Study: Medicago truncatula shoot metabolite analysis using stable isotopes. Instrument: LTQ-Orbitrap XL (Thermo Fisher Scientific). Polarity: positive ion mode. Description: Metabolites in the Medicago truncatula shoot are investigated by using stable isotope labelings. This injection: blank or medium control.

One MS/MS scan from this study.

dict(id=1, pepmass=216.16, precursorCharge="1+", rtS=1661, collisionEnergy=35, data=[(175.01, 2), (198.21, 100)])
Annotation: Best ion formula, uncertain: C11H22NO3+. This spectrum alone may not be enough to confirm it.
